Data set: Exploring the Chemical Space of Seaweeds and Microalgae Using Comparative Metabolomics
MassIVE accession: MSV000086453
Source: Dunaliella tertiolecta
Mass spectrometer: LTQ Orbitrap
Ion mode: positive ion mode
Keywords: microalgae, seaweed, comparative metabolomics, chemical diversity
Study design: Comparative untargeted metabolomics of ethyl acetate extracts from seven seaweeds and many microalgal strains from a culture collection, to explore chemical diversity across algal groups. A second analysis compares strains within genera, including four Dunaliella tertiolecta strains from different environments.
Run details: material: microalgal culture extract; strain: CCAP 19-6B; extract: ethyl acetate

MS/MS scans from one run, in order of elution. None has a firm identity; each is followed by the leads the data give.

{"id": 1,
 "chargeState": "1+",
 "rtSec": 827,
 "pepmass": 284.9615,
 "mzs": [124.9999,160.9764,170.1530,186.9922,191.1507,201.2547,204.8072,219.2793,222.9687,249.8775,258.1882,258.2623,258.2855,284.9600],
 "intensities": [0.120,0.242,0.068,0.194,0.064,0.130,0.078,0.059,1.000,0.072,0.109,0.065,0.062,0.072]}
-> [M+H]+ of C6H12Cl3O4P, probably Tris(2-chloroethyl) phosphate, O=P(OCCCl)(OCCCl)OCCCl. This scan alone may not settle the call.
Structure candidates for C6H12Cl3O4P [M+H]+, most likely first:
  Tris(2-chloroethyl) phosphate, O=P(OCCCl)(OCCCl)OCCCl, p=0.89
  not listed, p=0.11

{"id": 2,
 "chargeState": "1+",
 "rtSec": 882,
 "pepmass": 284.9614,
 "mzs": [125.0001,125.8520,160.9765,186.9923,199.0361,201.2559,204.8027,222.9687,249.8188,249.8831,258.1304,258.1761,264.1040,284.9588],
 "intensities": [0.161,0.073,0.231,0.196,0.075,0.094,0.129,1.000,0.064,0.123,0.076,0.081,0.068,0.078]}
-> [M+H]+ of C6H12Cl3O4P, probably Tris(2-chloroethyl) phosphate, O=P(OCCCl)(OCCCl)OCCCl. This scan alone may not settle the call.
Structure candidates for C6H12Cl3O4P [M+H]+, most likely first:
  Tris(2-chloroethyl) phosphate, O=P(OCCCl)(OCCCl)OCCCl, p=0.81
  not listed, p=0.19

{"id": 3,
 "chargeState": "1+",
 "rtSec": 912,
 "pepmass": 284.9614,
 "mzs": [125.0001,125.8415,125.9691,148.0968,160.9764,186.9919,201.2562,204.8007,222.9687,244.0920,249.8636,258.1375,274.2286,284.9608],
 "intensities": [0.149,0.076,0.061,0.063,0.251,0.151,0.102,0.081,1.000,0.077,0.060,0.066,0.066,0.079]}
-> [M+H]+ of C6H12Cl3O4P; best candidate, uncertain: Tris(2-chloroethyl) phosphate, O=P(OCCCl)(OCCCl)OCCCl.
Structure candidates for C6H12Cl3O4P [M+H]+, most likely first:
  Tris(2-chloroethyl) phosphate, O=P(OCCCl)(OCCCl)OCCCl, p=0.62
  not listed, p=0.38

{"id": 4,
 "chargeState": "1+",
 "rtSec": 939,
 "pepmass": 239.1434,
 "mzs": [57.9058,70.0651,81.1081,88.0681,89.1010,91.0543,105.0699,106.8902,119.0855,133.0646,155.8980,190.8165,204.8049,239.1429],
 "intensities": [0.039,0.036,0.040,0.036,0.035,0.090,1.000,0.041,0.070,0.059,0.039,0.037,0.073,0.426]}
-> Likely formula C17H18O ([M+H]+, ion C17H19O+). This scan alone may not settle the call.
Annotated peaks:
  91.0543: C7H7+ (loss of C10H12O)
  105.0699: C8H9+ (loss of C9H10O)
  119.0855: C9H11+ (loss of C8H8O)
  133.0646: C9H9O+ (loss of C8H10)
  239.1429: C17H19O+ (precursor)

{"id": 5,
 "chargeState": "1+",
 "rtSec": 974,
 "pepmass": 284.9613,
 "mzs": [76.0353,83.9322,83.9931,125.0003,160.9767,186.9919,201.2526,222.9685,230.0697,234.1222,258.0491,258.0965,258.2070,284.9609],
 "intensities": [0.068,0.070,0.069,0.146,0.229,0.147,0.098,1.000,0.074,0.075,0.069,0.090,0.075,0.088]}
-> [M+H]+ of C6H12Cl3O4P; best candidate, uncertain: Tris(2-chloroethyl) phosphate, O=P(OCCCl)(OCCCl)OCCCl.
Structure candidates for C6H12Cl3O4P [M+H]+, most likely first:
  Tris(2-chloroethyl) phosphate, O=P(OCCCl)(OCCCl)OCCCl, p=0.62
  not listed, p=0.38

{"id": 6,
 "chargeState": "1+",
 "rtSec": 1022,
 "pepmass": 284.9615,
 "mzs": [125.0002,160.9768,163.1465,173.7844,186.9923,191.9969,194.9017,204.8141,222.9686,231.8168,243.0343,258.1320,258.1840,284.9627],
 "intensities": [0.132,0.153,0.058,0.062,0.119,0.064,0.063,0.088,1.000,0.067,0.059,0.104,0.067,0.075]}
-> [M+H]+ of C6H12Cl3O4P, probably Tris(2-chloroethyl) phosphate, O=P(OCCCl)(OCCCl)OCCCl. This scan alone may not settle the call.
Structure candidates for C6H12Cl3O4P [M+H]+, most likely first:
  Tris(2-chloroethyl) phosphate, O=P(OCCCl)(OCCCl)OCCCl, p=0.84
  not listed, p=0.16

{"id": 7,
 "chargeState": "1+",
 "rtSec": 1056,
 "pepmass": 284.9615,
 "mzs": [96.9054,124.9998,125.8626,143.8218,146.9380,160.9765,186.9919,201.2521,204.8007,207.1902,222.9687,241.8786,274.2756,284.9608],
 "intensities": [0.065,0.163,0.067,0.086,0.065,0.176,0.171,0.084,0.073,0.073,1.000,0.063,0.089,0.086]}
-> [M+H]+ of C6H12Cl3O4P; best candidate, uncertain: Tris(2-chloroethyl) phosphate, O=P(OCCCl)(OCCCl)OCCCl.
Structure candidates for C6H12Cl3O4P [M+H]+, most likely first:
  Tris(2-chloroethyl) phosphate, O=P(OCCCl)(OCCCl)OCCCl, p=0.62
  not listed, p=0.38

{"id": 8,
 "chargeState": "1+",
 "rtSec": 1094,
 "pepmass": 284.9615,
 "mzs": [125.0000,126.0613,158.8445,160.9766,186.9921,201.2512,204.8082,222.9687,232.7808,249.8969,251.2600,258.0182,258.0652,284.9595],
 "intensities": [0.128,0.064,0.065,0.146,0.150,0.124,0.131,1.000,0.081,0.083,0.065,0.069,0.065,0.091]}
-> [M+H]+ of C6H12Cl3O4P, probably Tris(2-chloroethyl) phosphate, O=P(OCCCl)(OCCCl)OCCCl.
Structure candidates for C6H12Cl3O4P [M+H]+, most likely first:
  Tris(2-chloroethyl) phosphate, O=P(OCCCl)(OCCCl)OCCCl, p=0.87
  not listed, p=0.13

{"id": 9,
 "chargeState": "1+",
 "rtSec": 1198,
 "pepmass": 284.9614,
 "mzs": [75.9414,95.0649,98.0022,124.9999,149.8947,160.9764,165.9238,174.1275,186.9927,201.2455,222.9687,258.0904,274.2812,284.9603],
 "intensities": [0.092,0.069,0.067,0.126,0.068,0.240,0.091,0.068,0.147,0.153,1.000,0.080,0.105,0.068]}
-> [M+H]+ of C6H12Cl3O4P, probably Tris(2-chloroethyl) phosphate, O=P(OCCCl)(OCCCl)OCCCl.
Structure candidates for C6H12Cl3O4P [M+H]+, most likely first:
  Tris(2-chloroethyl) phosphate, O=P(OCCCl)(OCCCl)OCCCl, p=0.87
  not listed, p=0.13

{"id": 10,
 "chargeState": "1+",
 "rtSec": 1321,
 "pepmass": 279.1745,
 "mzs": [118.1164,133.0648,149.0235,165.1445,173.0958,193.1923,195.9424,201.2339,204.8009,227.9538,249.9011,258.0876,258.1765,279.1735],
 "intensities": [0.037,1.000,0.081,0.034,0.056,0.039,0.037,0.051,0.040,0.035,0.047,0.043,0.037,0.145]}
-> Tentative formulas, best first: C20H23O+ (score 0.30, explains 28%).

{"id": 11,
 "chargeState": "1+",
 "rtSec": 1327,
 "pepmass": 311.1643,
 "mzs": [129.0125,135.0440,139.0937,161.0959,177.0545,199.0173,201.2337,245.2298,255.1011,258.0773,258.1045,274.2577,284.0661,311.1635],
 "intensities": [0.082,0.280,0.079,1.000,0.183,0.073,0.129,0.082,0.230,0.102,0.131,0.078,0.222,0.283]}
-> [M+H]+ of C20H22O3; best candidate, uncertain: Avobenzone, COc1ccc(C(=O)CC(=O)c2ccc(C(C)(C)C)cc2)cc1. Class: Linear 1,3-diarylpropanoids.
Structure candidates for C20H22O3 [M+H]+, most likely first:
  Avobenzone, COc1ccc(C(=O)CC(=O)c2ccc(C(C)(C)C)cc2)cc1, p=0.62
  COc1ccc(C(O)=CC(=O)c2ccc(C(C)(C)C)cc2)cc1, p=0.04
  not listed, p=0.34
Annotated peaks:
  135.0440: C8H7O2+ (loss of C12H16O)
  161.0959: C11H13O+ (loss of C9H10O2)
  177.0545: C10H9O3+ (loss of C10H14)
  255.1011: C16H15O3+ (loss of C4H8)
  311.1635: C20H23O3+ (precursor)

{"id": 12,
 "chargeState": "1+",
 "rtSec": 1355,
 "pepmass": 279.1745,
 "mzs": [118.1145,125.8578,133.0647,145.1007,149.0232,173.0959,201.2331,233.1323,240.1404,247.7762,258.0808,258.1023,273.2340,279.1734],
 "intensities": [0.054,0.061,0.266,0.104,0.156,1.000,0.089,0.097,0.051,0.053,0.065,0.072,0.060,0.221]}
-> Tentative formulas, best first: C20H23O+ (score 0.64, explains 35%). Under C20H23O+: main product ions: 233.1323 C18H17+, 173.0959 C12H13O+, 145.1007 C11H13+, 133.0647 C9H9O+.

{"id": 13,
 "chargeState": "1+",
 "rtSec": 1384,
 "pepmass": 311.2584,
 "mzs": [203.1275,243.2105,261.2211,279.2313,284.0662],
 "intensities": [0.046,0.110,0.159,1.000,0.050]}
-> Likely formula C19H34O3 ([M+H]+, ion C19H35O3+).
Annotated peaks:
  243.2105: C18H27+ (loss of CH8O3)
  261.2211: C18H29O+ (loss of CH6O2)
  279.2313: C18H31O2+ (loss of CH4O)

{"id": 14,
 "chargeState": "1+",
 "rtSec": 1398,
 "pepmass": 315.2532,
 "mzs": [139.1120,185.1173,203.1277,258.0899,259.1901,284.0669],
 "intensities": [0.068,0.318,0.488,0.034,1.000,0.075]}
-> [M+H]+ of C18H34O4, probably Dibutyl sebacate, CCCCOC(=O)CCCCCCCCC(=O)OCCCC. Class: Fatty Acyls.
Structure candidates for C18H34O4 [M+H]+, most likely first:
  Dibutyl sebacate, CCCCOC(=O)CCCCCCCCC(=O)OCCCC, p=0.84
  not listed, p=0.16
Annotated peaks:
  139.1120: C9H15O+ (loss of C9H20O3)
  185.1173: C10H17O3+ (loss of C8H18O)
  203.1277: C10H19O4+ (loss of C8H16)
  259.1901: C14H27O4+ (*OC(=O)CCCCCCCCC(=O)OCCCC)

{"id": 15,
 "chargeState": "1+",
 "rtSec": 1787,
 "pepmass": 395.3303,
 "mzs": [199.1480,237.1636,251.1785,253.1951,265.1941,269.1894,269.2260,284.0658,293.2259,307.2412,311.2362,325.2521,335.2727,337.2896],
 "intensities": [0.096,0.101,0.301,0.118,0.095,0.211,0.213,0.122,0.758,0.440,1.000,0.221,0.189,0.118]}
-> Tentative composition C28H43O+. This ion alone may not settle the call.
Annotated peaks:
  199.1480: C15H19+ (loss of C13H24O)
  237.1636: C18H21+ (loss of C10H22O)
  251.1785: C19H23+ (loss of C9H20O)
  253.1951: C19H25+ (loss of C9H18O)
  265.1941: C20H25+ (loss of C8H18O)
  269.1894: C19H25O+ (loss of C9H18)
  269.2260: C20H29+ (loss of C8H14O)
  293.2259: C22H29+ (loss of C6H14O)
  307.2412: C23H31+ (loss of C5H12O)
  311.2362: C22H31O+ (loss of C6H12)
  325.2521: C23H33O+ (loss of C5H10)
  335.2727: C25H35+ (loss of C3H8O)
  337.2896: C25H37+ (loss of C3H6O)

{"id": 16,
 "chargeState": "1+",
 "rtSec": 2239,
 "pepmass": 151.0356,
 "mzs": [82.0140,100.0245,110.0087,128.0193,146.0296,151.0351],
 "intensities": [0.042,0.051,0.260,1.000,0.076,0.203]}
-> Probably not a sample metabolite as such: magnesium adduct ion, MgC5H7N2O2+.

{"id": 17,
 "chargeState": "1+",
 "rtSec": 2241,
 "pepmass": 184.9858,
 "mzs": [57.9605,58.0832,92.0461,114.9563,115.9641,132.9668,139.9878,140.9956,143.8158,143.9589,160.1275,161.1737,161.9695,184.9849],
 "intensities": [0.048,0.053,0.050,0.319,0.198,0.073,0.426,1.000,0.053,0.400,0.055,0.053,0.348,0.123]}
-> Likely inorganic or metal-containing ion.

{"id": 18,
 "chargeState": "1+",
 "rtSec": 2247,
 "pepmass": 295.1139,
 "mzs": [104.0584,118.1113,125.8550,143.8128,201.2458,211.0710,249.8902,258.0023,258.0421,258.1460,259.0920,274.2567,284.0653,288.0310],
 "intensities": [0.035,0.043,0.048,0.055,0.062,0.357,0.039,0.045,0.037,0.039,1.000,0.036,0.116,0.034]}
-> Tentative composition C10H19N2O8+. This scan alone may not settle the call.
Annotated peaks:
  211.0710: C9H11N2O4+ (loss of CH8O4)
  259.0920: C10H15N2O6+ (loss of 2 H2O)

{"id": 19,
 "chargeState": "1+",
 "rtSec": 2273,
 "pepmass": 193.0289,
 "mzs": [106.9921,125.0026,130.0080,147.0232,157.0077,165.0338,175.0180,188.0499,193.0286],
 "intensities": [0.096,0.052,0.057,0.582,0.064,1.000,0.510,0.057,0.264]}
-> Mass differences fit H2O to 175.0180, CO to 165.0338, CH2O2 to 147.0232.

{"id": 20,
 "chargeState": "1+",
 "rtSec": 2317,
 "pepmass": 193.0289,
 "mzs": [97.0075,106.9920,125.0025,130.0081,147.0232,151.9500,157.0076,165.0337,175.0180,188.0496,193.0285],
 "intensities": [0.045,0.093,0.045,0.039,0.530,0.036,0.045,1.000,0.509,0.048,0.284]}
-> Mass differences fit H2O to 175.0180, CO to 165.0337, CH2O2 to 147.0232.

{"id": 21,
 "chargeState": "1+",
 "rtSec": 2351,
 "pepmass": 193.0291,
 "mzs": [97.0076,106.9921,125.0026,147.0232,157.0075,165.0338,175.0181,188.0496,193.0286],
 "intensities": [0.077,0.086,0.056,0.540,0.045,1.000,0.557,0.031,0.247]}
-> Mass differences fit H2O to 175.0181, CO to 165.0338, CH2O2 to 147.0232.

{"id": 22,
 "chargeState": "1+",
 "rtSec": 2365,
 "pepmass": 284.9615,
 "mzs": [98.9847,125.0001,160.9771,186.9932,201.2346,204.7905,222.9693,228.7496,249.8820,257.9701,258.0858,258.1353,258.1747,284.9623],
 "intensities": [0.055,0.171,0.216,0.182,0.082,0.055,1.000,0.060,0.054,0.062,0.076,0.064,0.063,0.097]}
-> The ion is C6H13Cl3O4P+. This scan alone may not settle the call.

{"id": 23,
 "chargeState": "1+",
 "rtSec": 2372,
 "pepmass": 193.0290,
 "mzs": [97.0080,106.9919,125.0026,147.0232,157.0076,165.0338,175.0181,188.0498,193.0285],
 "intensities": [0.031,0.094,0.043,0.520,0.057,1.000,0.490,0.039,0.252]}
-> Mass differences fit H2O to 175.0181, CO to 165.0338, CH2O2 to 147.0232.

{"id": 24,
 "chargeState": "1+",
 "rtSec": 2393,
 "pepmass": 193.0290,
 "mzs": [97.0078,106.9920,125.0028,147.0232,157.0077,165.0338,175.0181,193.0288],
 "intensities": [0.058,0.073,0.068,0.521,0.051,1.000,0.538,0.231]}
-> Mass differences fit H2O to 175.0181, CO to 165.0338, CH2O2 to 147.0232.
